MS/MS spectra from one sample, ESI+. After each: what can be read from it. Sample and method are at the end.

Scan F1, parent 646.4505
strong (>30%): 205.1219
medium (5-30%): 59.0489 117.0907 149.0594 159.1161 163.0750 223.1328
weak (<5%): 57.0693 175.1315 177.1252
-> Low-mass fragments fit 159.1161 C12H15+, 117.0907 C6H13O2+, 59.0489 C3H7O+. No formula scored well. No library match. Retention time: 19.5 min.

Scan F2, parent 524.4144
strong (>30%): 117.0542 [C5H9O3+] 227.2002 [C14H27O2+]
medium (5-30%): 87.0438 [C4H7O2+] 88.8813 89.0593 133.0856 177.1125 255.0289 365.9336 378.9680
-> Best ion formula, uncertain: C27H58NO8+. Retention time: 20.1 min.

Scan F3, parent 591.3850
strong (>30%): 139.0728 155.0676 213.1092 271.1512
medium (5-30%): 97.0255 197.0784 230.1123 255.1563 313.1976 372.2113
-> Tentative formulas, best first: C32H56NaO8+ 0.21. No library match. Retention time: 20.7 min.

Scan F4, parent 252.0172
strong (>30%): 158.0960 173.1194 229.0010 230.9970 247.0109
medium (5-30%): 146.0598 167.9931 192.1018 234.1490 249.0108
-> No formula scored well. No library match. Retention time: 12.9 min.

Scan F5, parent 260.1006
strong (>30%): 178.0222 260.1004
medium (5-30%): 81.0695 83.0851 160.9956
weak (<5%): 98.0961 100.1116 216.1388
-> Low-mass fragments fit 98.0961 C6H12N+, 83.0851 C6H11+, 81.0695 C6H9+. Tentative formulas, best first: C6H19N3O6P+ 0.11. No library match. Retention time: 6.0 min.

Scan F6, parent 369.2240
strong (>30%): 369.2243 [C18H34NaO6+ precursor]
medium (5-30%): 327.1775 [C15H28NaO6+]
weak (<5%): 327.0809 328.1809
-> C18H34NaO6+; most likely C18H34O6 as [M+Na]+. No structure assigned. Retention time: 14.3 min.

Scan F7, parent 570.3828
strong (>30%): 59.0488 [C3H7O+] 131.0699 [C6H11O3+]
medium (5-30%): 103.0750 [C5H11O2+] 115.0751 [C6H11O2+] 117.0906 [C6H13O2+]
weak (<5%): 97.0638
-> Best ion formula, uncertain: C27H56NO11+. Retention time: 14.9 min.

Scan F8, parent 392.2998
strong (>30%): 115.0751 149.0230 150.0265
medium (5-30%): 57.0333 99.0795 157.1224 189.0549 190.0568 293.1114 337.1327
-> Low-mass fragments fit 157.1224 C9H17O2+, 115.0751 C6H11O2+, 57.0333 C3H5O+. No formula scored well. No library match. Retention time: 14.3 min.

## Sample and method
Source given for the study: environmental samples
MS platform: Q Exactive
Preparation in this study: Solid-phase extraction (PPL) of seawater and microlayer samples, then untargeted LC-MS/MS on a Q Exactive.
Extract: solid-phase extraction (PPL)
Setting: seaspray mesocosm
Material: filter
Title: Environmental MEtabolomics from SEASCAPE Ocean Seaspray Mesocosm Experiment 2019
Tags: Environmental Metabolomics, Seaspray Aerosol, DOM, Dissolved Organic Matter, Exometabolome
